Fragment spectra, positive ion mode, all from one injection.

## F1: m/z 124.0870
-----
124.087 / 100.0 = C6H10N3+ (precursor)
83.059 / 3.0 = C4H7N2+ (loss of C2H3N)
78.034 / 1.0 = C5H4N+ (loss of CH6N2)
-----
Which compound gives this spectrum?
Ion formula probably C6H10N3+. This scan alone may not settle the call. tR 524 s.

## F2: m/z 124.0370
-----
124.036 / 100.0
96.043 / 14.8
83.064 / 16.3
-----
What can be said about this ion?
Ion formula probably C4H7NNaO2+. This scan alone may not settle the call. tR 473 s.

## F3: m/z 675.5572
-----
673.516 / 3.4
376.290 / 3.0
375.293 / 6.7
359.269 / 2.7
358.283 / 32.0
357.281 / 100.0 = C24H37O2+
340.277 / 3.6
339.266 / 13.4 = C24H35O+
321.262 / 3.5
311.278 / 2.3
301.217 / 3.8
283.263 / 13.7 = C18H35O2+
276.205 / 2.8
265.251 / 5.9 = C18H33O+
263.202 / 3.2
261.182 / 3.6
257.192 / 3.0
247.238 / 2.3
243.211 / 4.9 = C18H27+
239.182 / 2.1
229.191 / 2.3
213.183 / 2.5
207.143 / 2.2
201.167 / 3.1
195.136 / 3.4
193.122 / 4.2 = C12H17O2+
189.162 / 3.3
177.160 / 2.1
163.154 / 4.9
159.118 / 3.2
149.133 / 3.9
144.110 / 2.2
121.098 / 2.8
109.098 / 2.8
97.065 / 3.4
95.087 / 3.4
-----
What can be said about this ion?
Ion C42H75O6+, likely [M+H]+ of C42H74O6; structure open. Class: Steroids and steroid derivatives. tR 508 s.
Structure candidates for C42H74O6 [M+H]+, most likely first: CCCCCCC(O)CCCCCCCCCCC(=O)OC1CCC2(C)C(CCC3C2CC(O)C2(C)C(C(C)CCC(=O)O)CCC32)C1 (in silico): 0.08; CCCCCCC(O)CCCCCCCCCCC(=O)OC1CCC2(C)C(C1)CC(O)C1C2CCC2(C)C(C(C)CCC(=O)O)CCC12 (in silico): 0.06; none of these: 0.86

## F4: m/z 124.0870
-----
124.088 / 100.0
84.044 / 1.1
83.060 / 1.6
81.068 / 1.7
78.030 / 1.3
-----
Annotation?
The ion is C6H10N3+. This scan alone may not settle the call. tR 501 s.

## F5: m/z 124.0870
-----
124.088 / 100.0 = C6H10N3+ (precursor)
83.061 / 1.8 = C4H7N2+ (loss of C2H3N)
78.030 / 1.6
-----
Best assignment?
The ion is C6H10N3+. This scan alone may not settle the call. tR 512 s.

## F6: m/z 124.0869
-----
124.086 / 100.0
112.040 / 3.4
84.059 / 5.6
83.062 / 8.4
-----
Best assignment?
The ion is C6H10N3+. tR 508 s.

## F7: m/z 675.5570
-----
388.041 / 1.9
375.287 / 4.4 = C24H39O3+
359.286 / 7.6
358.285 / 26.2
357.279 / 100.0 = C24H37O2+
339.271 / 11.5
325.161 / 1.8
311.274 / 3.0
301.224 / 1.7
284.268 / 8.2
283.265 / 21.0
266.258 / 3.1
265.254 / 4.4
261.184 / 2.9
248.247 / 1.7
247.170 / 4.3 = C16H23O2+
235.169 / 1.8
227.212 / 2.5
221.150 / 2.3
216.184 / 2.0
215.180 / 6.0 = C16H23+
209.187 / 2.4
207.140 / 1.8
189.162 / 2.7
187.149 / 4.4 = C14H19+
163.148 / 3.4
161.133 / 5.7 = C12H17+
149.132 / 2.3
145.107 / 1.9
135.116 / 2.8
133.102 / 1.7
121.102 / 2.1
109.101 / 3.3
99.079 / 1.9
83.085 / 1.9
81.069 / 2.6
-----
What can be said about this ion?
Ion C42H75O6+, likely [M+H]+ of C42H74O6; structure open. tR 508 s.
Structure candidates for C42H74O6 [M+H]+, most likely first: CCCCCCC(O)CCCCCCCCCCC(=O)OC1CCC2(C)C(CCC3C2CC(O)C2(C)C(C(C)CCC(=O)O)CCC32)C1 (in silico): 0.08; CCCCCCC(O)CCCCCCCCCCC(=O)OC1CCC2(C)C(C1)CC(O)C1C2CCC2(C)C(C(C)CCC(=O)O)CCC12 (in silico): 0.06; none of these: 0.86

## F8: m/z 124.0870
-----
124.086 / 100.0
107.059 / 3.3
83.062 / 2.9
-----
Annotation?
Ion formula probably C6H10N3+. This scan alone may not settle the call. tR 513 s.

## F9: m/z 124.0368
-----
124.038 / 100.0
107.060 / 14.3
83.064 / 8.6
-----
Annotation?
Ion formula probably C4H7NNaO2+. This scan alone may not settle the call. tR 480 s.

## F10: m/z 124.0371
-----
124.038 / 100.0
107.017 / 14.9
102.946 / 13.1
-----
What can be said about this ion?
Ion formula probably C4H7NNaO2+. This scan alone may not settle the call. tR 479 s.

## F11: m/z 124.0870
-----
124.087 / 100.0 = C6H10N3+ (precursor)
95.047 / 2.0 = C4H5N3+•
83.061 / 4.0 = C4H7N2+ (loss of C2H3N)
-----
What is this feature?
The ion is C6H10N3+. This scan alone may not settle the call. tR 498 s.

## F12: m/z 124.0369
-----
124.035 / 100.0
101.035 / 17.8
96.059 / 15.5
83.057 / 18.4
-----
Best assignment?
Ion formula probably C4H7NNaO2+. This scan alone may not settle the call. tR 481 s.

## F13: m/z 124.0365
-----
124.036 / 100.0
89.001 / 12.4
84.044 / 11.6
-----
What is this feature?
Ion formula probably C4H7NNaO2+. This scan alone may not settle the call. tR 479 s.

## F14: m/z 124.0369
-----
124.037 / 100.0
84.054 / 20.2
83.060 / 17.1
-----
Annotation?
Ion formula probably C4H7NNaO2+. This scan alone may not settle the call. tR 473 s.

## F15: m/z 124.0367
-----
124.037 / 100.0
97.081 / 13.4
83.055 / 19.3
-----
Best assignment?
Ion formula probably C4H7NNaO2+. This scan alone may not settle the call. tR 475 s.
